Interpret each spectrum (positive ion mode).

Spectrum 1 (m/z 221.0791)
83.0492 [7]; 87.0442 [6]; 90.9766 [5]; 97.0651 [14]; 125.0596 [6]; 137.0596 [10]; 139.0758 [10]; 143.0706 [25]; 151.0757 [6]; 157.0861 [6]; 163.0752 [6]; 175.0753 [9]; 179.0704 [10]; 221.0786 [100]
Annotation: Tentative composition C10H14NaO4+. (p = 0.61). Retention time: 1.3 min.
Fragment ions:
- m/z 221.0786 C10H14NaO4+ (precursor)
- m/z 179.0704 C10H11O3+
- m/z 163.0752 C10H11O2+
- m/z 157.0861 C8H13O3+
- m/z 151.0757 C9H11O2+
- m/z 143.0706 C7H11O3+
- m/z 139.0758 C8H11O2+
- m/z 137.0596 C8H9O2+
- m/z 125.0596 C7H9O2+
- m/z 97.0651 C6H9O+
- m/z 87.0442 C4H7O2+
- m/z 83.0492 C5H7O+
Ranked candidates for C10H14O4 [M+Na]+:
- 3,4-diacetylhexane-2,5-dione, CC(=O)C(C(C)=O)C(C(C)=O)C(C)=O 0.10
- not listed 0.90

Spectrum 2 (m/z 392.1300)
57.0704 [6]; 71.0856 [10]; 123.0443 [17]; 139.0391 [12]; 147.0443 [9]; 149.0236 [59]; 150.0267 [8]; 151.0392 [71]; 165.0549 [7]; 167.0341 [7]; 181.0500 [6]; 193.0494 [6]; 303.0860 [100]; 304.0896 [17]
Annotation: Small ions: 123.0443 C7H7O2+, 71.0856 C5H11+, 57.0704 C4H9+. Tentative formulas, best first: C14H22N3O10+ 0.31. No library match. Retention time: 1.3 min.

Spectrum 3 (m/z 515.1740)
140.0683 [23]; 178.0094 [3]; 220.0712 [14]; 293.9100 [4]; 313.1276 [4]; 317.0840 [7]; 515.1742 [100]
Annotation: Tentative composition C21H32NaO13+. This scan alone may not settle the call. (p = 0.72). Retention time: 1.3 min.
Fragment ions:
- m/z 515.1742 C21H32NaO13+ (precursor)
- m/z 317.0840 C11H18NaO9+
- m/z 220.0712 C10H13NaO4+•

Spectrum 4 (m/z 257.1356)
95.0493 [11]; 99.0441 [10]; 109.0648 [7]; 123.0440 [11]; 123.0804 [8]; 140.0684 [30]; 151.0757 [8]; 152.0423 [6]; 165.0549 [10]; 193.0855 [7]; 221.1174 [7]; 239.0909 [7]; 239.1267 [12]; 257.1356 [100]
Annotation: No formula scored well. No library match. Retention time: 1.3 min.

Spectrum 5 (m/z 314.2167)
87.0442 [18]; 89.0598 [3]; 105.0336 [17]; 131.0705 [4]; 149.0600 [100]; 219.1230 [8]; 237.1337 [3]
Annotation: Tentative composition C13H32NO7+. This spectrum alone may not be enough to confirm it. (p = 0.59). Retention time: 1.3 min.
Fragment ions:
- m/z 219.1230 C10H19O5+
- m/z 149.0600 C9H9O2+
- m/z 131.0705 C6H11O3+
- m/z 105.0336 C7H5O+
- m/z 87.0442 C4H7O2+

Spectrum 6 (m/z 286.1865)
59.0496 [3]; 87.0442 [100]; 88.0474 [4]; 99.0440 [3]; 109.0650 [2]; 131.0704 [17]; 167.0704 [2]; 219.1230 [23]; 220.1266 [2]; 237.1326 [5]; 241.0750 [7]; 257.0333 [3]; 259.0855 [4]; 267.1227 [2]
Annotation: Tentative composition C11H28NO7+. (p = 0.71). Retention time: 1.3 min.
Fragment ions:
- m/z 237.1326 C10H21O6+
- m/z 219.1230 C10H19O5+
- m/z 131.0704 C6H11O3+
- m/z 87.0442 C4H7O2+
Ranked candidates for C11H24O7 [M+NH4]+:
- COC(O)COCCOCCOCCOCCO 0.15
- not listed 0.85

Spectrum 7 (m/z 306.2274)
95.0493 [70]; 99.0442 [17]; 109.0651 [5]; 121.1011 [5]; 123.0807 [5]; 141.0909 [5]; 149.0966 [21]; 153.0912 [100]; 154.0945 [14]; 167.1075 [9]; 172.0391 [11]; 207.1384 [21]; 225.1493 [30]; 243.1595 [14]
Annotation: Tentative composition C15H32NO5+. (p = 0.69). Retention time: 1.3 min.
Fragment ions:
- m/z 243.1595 C13H23O4+
- m/z 225.1493 C13H21O3+
- m/z 207.1384 C13H19O2+
- m/z 167.1075 C10H15O2+
- m/z 153.0912 C9H13O2+
- m/z 149.0966 C10H13O+
- m/z 141.0909 C8H13O2+
- m/z 121.1011 C9H13+
- m/z 109.0651 C7H9O+
- m/z 99.0442 C5H7O2+
- m/z 95.0493 C6H7O+

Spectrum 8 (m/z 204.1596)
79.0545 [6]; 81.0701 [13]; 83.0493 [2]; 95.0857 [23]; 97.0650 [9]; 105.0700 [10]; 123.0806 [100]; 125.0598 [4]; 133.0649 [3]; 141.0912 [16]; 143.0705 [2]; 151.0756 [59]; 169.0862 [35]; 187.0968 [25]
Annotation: Ion C10H22NO3+, likely [M+NH4]+ of C10H18O3; structure open. (p = 0.78). Retention time: 1.3 min.
Fragment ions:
- m/z 141.0912 C8H13O2+
- m/z 105.0700 C8H9+
- m/z 97.0650 C6H9O+
- m/z 95.0857 C7H11+
- m/z 81.0701 C6H9+
- m/z 79.0545 C6H7+

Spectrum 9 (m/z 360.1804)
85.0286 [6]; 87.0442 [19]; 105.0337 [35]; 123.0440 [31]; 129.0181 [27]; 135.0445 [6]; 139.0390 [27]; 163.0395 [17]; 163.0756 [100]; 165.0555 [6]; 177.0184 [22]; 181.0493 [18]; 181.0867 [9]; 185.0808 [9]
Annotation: Ion C20H26NO5+, likely [M+NH4]+ of C20H22O5; structure open. (p = 0.84). Retention time: 1.4 min.
Fragment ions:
- m/z 185.0808 C9H13O4+
- m/z 181.0867 C10H13O3+
- m/z 181.0493 C9H9O4+
- m/z 177.0184 C9H5O4+
- m/z 165.0555 C9H9O3+
- m/z 163.0756 C10H11O2+
- m/z 163.0395 C9H7O3+
- m/z 139.0390 C7H7O3+
- m/z 135.0445 C8H7O2+
- m/z 129.0181 C5H5O4+
- m/z 123.0440 C7H7O2+
- m/z 105.0337 C7H5O+
- m/z 87.0442 C4H7O2+
- m/z 85.0286 C4H5O2+

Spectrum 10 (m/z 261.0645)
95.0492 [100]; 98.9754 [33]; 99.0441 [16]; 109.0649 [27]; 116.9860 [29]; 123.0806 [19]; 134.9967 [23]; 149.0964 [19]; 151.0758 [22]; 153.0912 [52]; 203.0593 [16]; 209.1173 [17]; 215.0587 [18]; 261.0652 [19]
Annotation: Probably not a sample metabolite as such: calcium adduct ion, CaC9H17O6+. (p = 0.55). Retention time: 1.4 min.

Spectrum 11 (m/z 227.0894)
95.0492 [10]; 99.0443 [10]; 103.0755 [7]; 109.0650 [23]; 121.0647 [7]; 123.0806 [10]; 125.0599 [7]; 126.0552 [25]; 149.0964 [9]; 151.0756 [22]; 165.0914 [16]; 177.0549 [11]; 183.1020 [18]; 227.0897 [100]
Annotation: Ion C9H16NaO5+, likely [M+Na]+ of C9H16O5; structure open. Another ion of the same compound would help confirm this. (p = 0.92). Retention time: 1.4 min.
Fragment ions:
- m/z 227.0897 C9H16NaO5+ (precursor)
- m/z 151.0756 C9H11O2+
- m/z 125.0599 C7H9O2+
- m/z 121.0647 C8H9O+
- m/z 109.0650 C7H9O+
- m/z 103.0755 C5H11O2+
- m/z 99.0443 C5H7O2+
- m/z 95.0492 C6H7O+

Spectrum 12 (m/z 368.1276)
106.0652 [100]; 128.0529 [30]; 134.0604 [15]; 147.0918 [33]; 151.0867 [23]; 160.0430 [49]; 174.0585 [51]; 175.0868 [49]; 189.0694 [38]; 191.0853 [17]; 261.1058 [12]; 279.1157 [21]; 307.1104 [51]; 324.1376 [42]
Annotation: [M+H]+ of C16H21N3O5S; a weak lead is CC1(C)SC(C(NC(=O)C(N)c2ccccc2)C(=O)O)NC1C(=O)O or something close to it. (p = 0.60). Retention time: 1.4 min.
Fragment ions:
- m/z 324.1376 C15H22N3O3S+
- m/z 307.1104 C15H19N2O3S+
- m/z 279.1157 C14H19N2O2S+
- m/z 261.1058 C14H17N2OS+
- m/z 175.0868 C10H11N2O+
- m/z 174.0585 C7H12NO2S+
- m/z 160.0430 C6H10NO2S+
- m/z 151.0867 C8H11N2O+
- m/z 147.0918 C9H11N2+
- m/z 134.0604 C8H8NO+
- m/z 128.0529 C6H10NS+
- m/z 106.0652 C7H8N+
Ranked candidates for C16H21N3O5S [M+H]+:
- CC1(C)SC(C(NC(=O)C(N)c2ccccc2)C(=O)O)NC1C(=O)O 0.60
- not listed 0.40

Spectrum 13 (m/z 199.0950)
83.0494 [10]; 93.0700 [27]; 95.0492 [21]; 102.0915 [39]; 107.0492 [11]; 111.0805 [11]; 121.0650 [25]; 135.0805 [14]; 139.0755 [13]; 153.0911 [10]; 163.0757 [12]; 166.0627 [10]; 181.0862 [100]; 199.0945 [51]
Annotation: Small ions: 93.0700 C7H9+, 83.0494 C5H7O+. No formula scored well. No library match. Retention time: 1.4 min.

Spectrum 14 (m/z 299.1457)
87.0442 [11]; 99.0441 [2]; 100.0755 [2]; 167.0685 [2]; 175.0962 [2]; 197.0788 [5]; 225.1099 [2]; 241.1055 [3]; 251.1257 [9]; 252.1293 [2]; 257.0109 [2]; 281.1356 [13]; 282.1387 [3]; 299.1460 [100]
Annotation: Ion C13H24NaO6+, likely [M+Na]+ of C13H24O6; structure open. This scan alone may not settle the call. (p = 0.76). Retention time: 1.4 min.
Fragment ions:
- m/z 299.1460 C13H24NaO6+ (precursor)
- m/z 281.1356 C13H22NaO5+
- m/z 251.1257 C12H20NaO4+
- m/z 241.1055 C10H18NaO5+
- m/z 225.1099 C10H18NaO4+
- m/z 197.0788 C8H14NaO4+
- m/z 175.0962 C8H15O4+
- m/z 167.0685 C7H12NaO3+
- m/z 99.0441 C5H7O2+
- m/z 87.0442 C4H7O2+

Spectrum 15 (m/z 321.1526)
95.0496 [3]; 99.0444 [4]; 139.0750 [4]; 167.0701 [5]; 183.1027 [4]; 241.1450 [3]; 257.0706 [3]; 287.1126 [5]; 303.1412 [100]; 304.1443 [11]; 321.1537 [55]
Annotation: Neutral losses: H2O to 303.1412. Tentative formulas, best first: C12H26NaO8+ 0.25; C18H25O3S+ 0.12. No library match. Retention time: 1.4 min.

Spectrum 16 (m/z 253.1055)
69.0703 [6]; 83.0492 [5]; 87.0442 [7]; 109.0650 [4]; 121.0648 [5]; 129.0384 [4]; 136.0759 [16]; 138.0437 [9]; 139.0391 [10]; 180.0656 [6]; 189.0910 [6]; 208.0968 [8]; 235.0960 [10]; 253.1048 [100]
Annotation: Tentative composition C11H18NaO5+. This scan alone may not settle the call. (p = 0.89). Retention time: 1.4 min.
Fragment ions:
- m/z 253.1048 C11H18NaO5+ (precursor)
- m/z 139.0391 C7H7O3+
- m/z 121.0648 C8H9O+
- m/z 109.0650 C7H9O+
- m/z 87.0442 C4H7O2+
- m/z 83.0492 C5H7O+
- m/z 69.0703 C5H9+

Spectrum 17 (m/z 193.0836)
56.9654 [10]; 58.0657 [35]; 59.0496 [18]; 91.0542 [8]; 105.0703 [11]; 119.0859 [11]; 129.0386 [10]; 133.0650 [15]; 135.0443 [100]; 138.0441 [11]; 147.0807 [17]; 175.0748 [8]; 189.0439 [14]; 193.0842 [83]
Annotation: Tentative composition C9H14NaO3+. This spectrum alone may not be enough to confirm it. Retention time: 1.4 min.

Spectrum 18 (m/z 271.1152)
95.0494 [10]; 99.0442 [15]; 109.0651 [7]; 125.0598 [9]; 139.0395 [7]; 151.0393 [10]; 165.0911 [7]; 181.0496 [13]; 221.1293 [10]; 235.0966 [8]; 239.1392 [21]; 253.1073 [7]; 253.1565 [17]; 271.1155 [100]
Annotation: Tentative composition C11H20NaO6+. Another ion of the same compound would help confirm this. (p = 0.90). Retention time: 1.4 min.
Fragment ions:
- m/z 271.1155 C11H20NaO6+ (precursor)
- m/z 165.0911 C10H13O2+
- m/z 151.0393 C8H7O3+
- m/z 139.0395 C7H7O3+
- m/z 125.0598 C7H9O2+
- m/z 109.0651 C7H9O+
- m/z 99.0442 C5H7O2+
- m/z 95.0494 C6H7O+

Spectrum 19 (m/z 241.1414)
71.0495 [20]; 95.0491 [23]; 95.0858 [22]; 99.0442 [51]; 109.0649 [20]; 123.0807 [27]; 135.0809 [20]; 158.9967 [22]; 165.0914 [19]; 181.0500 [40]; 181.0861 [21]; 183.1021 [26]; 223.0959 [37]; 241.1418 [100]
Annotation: Small ions: 71.0495 C4H7O+. No formula scored well. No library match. Retention time: 1.4 min.

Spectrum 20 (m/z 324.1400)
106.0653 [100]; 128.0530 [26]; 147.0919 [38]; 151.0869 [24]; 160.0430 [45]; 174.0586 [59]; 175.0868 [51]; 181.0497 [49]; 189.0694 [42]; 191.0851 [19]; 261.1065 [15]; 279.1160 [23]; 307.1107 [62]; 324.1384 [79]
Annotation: Likely CC1(C)SC(CNC(=O)C(N)c2ccccc2)NC1C(=O)O (C15H21N3O3S, [M+H]+). (p = 0.70). Retention time: 1.4 min.
Fragment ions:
- m/z 324.1384 C15H22N3O3S+ (precursor)
- m/z 307.1107 C15H19N2O3S+
- m/z 279.1160 C14H19N2O2S+
- m/z 261.1065 C14H17N2OS+
- m/z 191.0851 C7H15N2O2S+
- m/z 189.0694 C7H13N2O2S+
- m/z 175.0868 C10H11N2O+
- m/z 174.0586 C7H12NO2S+
- m/z 160.0430 C6H10NO2S+
- m/z 151.0869 C8H11N2O+
- m/z 147.0919 C9H11N2+
- m/z 128.0530 C6H10NS+
- m/z 106.0653 C7H8N+
Ranked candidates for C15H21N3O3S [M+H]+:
- CC1(C)SC(CNC(=O)C(N)c2ccccc2)NC1C(=O)O 0.70
- not listed 0.30

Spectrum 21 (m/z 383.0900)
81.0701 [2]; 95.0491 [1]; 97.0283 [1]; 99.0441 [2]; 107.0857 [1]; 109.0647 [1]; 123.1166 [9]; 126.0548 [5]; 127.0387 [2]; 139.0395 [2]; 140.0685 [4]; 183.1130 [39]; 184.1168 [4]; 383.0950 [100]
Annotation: Small ions: 123.1166 C9H15+, 81.0701 C6H9+. Tentative formulas, best first: C18H16N4O4P+ 0.09. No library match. Retention time: 1.5 min.

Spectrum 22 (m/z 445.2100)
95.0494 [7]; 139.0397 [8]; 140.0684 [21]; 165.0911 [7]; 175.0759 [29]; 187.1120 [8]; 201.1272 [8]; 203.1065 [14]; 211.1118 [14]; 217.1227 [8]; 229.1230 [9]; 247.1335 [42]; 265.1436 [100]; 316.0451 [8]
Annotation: [M+H]+ of C21H32O10; probably dihydrophaseic acid 4-O-glucoside, CC(C=CC1(O)C2(C)COC1(C)CC(OC1OC(CO)C(O)C(O)C1O)C2)=CC(=O)O or a near isomer. (p = 0.82). Retention time: 1.5 min.
Fragment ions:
- m/z 265.1436 C15H21O4+
- m/z 247.1335 C15H19O3+
- m/z 229.1230 C15H17O2+
- m/z 217.1227 C14H17O2+
- m/z 211.1118 C15H15O+
- m/z 203.1065 C13H15O2+
- m/z 201.1272 C14H17O+
- m/z 187.1120 C13H15O+
- m/z 175.0759 C11H11O2+
- m/z 165.0911 C10H13O2+
- m/z 139.0397 C7H7O3+
- m/z 95.0494 C6H7O+
Ranked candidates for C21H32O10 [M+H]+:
- dihydrophaseic acid 4-O-glucoside, CC(C=CC1(O)C2(C)COC1(C)CC(OC1OC(CO)C(O)C(O)C1O)C2)=CC(=O)O 0.82
- not listed 0.18

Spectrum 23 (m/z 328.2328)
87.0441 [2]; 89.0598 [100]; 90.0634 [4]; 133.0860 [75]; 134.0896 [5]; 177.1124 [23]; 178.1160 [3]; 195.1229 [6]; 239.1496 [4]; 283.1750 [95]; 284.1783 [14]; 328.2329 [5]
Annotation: Tentatively CCOCCOCCOCCOCCOCCOCCO (C14H30O7, [M+NH4]+). (p = 0.63). Retention time: 1.5 min.
Fragment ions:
- m/z 328.2329 C14H34NO7+ (precursor)
- m/z 283.1750 C12H27O7+
- m/z 239.1496 C10H23O6+
- m/z 195.1229 C8H19O5+
- m/z 177.1124 C8H17O4+
- m/z 133.0860 C6H13O3+
- m/z 89.0598 C4H9O2+
Ranked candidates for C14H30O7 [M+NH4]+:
- CCOCCOCCOCCOCCOCCOCCO 0.63
- not listed 0.37

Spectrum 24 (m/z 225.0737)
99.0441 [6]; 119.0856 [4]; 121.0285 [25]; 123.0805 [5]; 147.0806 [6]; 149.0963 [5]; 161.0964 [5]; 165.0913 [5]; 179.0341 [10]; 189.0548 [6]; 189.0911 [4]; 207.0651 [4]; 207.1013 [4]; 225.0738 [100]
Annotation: Tentative composition C9H14NaO5+. This scan alone may not settle the call. Retention time: 1.5 min.

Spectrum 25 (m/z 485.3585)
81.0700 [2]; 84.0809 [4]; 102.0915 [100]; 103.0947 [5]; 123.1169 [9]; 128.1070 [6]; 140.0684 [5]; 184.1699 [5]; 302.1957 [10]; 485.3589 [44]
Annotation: Likely CC1(C)CC(OC(=O)CCC(=O)OC2CC(C)(C)N(CCO)C(C)(C)C2)CC(C)(C)N1CCO (C26H48N2O6, [M+H]+). (p = 0.72). Retention time: 1.5 min.
Fragment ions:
- m/z 485.3589 C26H49N2O6+ (precursor)
- m/z 302.1957 C15H28NO5+
- m/z 184.1699 C11H22NO+
- m/z 128.1070 C7H14NO+
- m/z 123.1169 C9H15+
- m/z 102.0915 C5H12NO+
- m/z 84.0809 C5H10N+ tetrahydropyridinium (piperidine type)
Ranked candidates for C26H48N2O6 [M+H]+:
- CC1(C)CC(OC(=O)CCC(=O)OC2CC(C)(C)N(CCO)C(C)(C)C2)CC(C)(C)N1CCO 0.72
- CCON1C(C)(C)CC(OC(=O)CCC(=O)OC2CC(C)(C)N(OCC)C(C)(C)C2)CC1(C)C 0.04
- not listed 0.24

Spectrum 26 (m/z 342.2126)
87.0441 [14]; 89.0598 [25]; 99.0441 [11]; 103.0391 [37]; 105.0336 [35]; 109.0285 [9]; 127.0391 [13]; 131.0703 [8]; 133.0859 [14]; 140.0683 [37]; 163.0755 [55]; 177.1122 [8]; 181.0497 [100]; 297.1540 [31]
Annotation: Tentative composition C14H32NO8+. (p = 0.67). Retention time: 1.5 min.
Fragment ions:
- m/z 297.1540 C12H25O8+
- m/z 181.0497 C9H9O4+
- m/z 177.1122 C8H17O4+
- m/z 163.0755 C10H11O2+
- m/z 133.0859 C6H13O3+
- m/z 131.0703 C6H11O3+
- m/z 127.0391 C6H7O3+
- m/z 109.0285 C6H5O2+
- m/z 105.0336 C7H5O+
- m/z 103.0391 C4H7O3+
- m/z 99.0441 C5H7O2+
- m/z 89.0598 C4H9O2+
- m/z 87.0441 C4H7O2+

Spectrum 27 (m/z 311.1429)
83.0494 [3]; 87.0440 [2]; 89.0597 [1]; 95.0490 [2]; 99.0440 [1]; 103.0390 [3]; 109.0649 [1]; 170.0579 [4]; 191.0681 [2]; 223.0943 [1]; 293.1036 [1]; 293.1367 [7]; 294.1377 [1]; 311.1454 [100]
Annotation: Small ions: 103.0390 C4H7O3+, 89.0597 C4H9O2+, 87.0440 C4H7O2+, 83.0494 C5H7O+. No formula scored well. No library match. Retention time: 1.5 min.

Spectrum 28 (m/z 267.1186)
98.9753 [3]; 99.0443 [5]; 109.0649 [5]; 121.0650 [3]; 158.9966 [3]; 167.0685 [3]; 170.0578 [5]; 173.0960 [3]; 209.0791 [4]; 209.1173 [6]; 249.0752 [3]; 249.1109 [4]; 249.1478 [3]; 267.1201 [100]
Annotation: Tentative composition C12H20NaO5+. This scan alone may not settle the call. (p = 0.77). Retention time: 1.5 min.
Fragment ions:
- m/z 267.1201 C12H20NaO5+ (precursor)
- m/z 249.1109 C12H18NaO4+
- m/z 209.1173 C12H17O3+
- m/z 209.0791 C9H14NaO4+
- m/z 173.0960 C12H13O+
- m/z 170.0578 C8H10O4+•
- m/z 167.0685 C7H12NaO3+
- m/z 121.0650 C8H9O+
- m/z 109.0649 C7H9O+
- m/z 99.0443 C5H7O2+

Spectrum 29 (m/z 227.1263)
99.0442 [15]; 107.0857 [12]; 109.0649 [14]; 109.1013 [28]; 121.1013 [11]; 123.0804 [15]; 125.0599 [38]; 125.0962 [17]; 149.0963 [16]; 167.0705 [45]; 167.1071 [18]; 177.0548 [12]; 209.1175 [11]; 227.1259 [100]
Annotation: Small ions: 149.0963 C10H13O+, 121.1013 C9H13+, 109.1013 C8H13+, 107.0857 C8H11+. No formula scored well. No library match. Retention time: 1.5 min.

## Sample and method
Organism: Homo sapiens
Instrument: Q Exactive
Material: oral cavity swab
Method: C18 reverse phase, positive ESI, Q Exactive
Time: day 3
Extract: ethanol-water (9:1)
Accession: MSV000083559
